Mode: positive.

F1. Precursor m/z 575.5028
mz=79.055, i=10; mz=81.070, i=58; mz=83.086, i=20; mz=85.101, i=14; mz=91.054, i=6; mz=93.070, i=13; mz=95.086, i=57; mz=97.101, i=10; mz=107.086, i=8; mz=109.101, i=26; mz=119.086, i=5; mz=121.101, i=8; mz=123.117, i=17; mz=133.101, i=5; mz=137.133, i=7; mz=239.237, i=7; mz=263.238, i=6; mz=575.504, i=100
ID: Ranked ion formulas (unconfirmed): C37H67O4+ (100% of fragment height). If C37H67O4+: main product ions: 263.238 C18H31O+, 239.237 C16H31O+, 137.133 C10H17+, 133.101 C10H13+, 123.117 C9H15+, 121.101 C9H13+, 119.086 C9H11+, 109.101 C8H13+, 107.086 C8H11+, 97.101 C7H13+, 95.086 C7H11+, 93.070 C7H9+, 91.054 C7H7+, 85.101 C6H13+, 83.086 C6H11+, 81.070 C6H9+, 79.055 C6H7+. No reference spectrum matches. Elutes at 5.2 min.

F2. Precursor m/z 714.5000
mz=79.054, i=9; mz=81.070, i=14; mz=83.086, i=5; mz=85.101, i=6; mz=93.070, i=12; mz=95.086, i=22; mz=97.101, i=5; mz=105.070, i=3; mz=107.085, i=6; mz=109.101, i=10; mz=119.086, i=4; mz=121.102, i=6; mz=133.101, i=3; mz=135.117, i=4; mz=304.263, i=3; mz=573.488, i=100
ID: Small ions: 121.102 C9H13+, 109.101 C8H13+, 107.085 C8H11+, 97.101 C7H13+, 95.086 C7H11+, 93.070 C7H9+, 85.101 C6H13+, 83.086 C6H11+, 81.070 C6H9+, 79.054 C6H7+. Formula: undetermined. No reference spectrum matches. Elutes at 4.8 min.

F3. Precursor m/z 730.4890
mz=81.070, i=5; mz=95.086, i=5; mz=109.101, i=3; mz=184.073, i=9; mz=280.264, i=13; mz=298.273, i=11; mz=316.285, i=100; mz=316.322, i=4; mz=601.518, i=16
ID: Small ions: 95.086 C7H11+, 81.070 C6H9+. Formula: undetermined. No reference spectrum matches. Elutes at 4.8 min.

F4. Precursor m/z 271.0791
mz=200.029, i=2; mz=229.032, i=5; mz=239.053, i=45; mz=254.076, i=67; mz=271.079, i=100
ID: Ion formula probably C16H15O2S+. Estimated probability 0.68. Elutes at 4.7 min.
Annotated peaks: m/z 271.079 precursor; m/z 254.076 C16H14OS+•; m/z 239.053 C15H11OS+ (loss of CH4O); m/z 229.032 C13H9O2S+ (loss of C3H6)

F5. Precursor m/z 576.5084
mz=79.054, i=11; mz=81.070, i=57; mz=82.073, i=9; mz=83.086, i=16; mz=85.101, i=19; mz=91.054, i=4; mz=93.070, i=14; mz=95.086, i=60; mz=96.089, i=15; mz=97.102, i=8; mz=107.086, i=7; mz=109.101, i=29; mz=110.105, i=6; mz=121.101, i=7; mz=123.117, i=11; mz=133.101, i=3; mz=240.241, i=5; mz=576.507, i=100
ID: Small ions: 133.101 C10H13+, 123.117 C9H15+, 121.101 C9H13+, 109.101 C8H13+, 107.086 C8H11+, 97.102 C7H13+, 95.086 C7H11+, 93.070 C7H9+, 91.054 C7H7+, 85.101 C6H13+, 83.086 C6H11+, 81.070 C6H9+, 79.054 C6H7+. Formula: undetermined. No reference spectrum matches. Elutes at 5.2 min.

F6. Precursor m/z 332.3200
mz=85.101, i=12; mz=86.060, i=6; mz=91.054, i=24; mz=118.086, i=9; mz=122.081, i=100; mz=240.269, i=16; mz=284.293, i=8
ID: Small ions: 122.081 C4H12NO3+, 118.086 C5H12NO2+, 91.054 C7H7+, 86.060 C4H8NO+, 85.101 C6H13+. Formula: undetermined. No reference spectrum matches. Elutes at 5.1 min.

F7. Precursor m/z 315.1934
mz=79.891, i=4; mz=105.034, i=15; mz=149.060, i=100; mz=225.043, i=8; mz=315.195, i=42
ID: Likely formula C18H28O3 ([M+Na]+, ion C18H28NaO3+). Another ion of the same compound would help confirm this. Estimated probability 0.78. Elutes at 5.0 min.
Annotated peaks: m/z 315.195 precursor; m/z 149.060 C9H9O2+; m/z 105.034 C7H5O+

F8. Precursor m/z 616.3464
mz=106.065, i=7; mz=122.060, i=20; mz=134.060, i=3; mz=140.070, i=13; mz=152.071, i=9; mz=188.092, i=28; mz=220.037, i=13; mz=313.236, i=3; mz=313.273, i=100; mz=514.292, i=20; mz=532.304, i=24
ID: Likely formula C27H54NO12P ([M+H]+, ion C27H55NO12P+). Estimated probability 0.88. Elutes at 5.0 min.
Annotated peaks: m/z 532.304 C26H47NO8P+ (loss of CH8O4); m/z 514.292 C26H45NO7P+; m/z 313.273 C19H37O3+; m/z 220.037 C7H11NO5P+; m/z 188.092 C8H14NO4+; m/z 152.071 C8H10NO2+; m/z 140.070 C7H10NO2+; m/z 122.060 C7H8NO+; m/z 106.065 C7H8N+
Possible structures for C27H54NO12P [M+H]+ (probability): CCCCCCCCCCCCCCCC(=O)OCC(O)COP(=O)(O)OCCNCC1(O)OCC(O)C(O)C1O (41%); CCCCCCCCCCCCCCCC(=O)OC(CO)COP(=O)(O)OCCNCC1(O)OCC(O)C(O)C1O (13%); not listed (46%)

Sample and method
Organism or sample type: Cucumis melo
MS platform: Q Exactive
Root section: inicio
Material: radicle section (root)
Treatment: untreated seeds (control)
Time: 5 days after seed treatment
Extract: methanol
Data set: Roots metabolome analysis bacteria
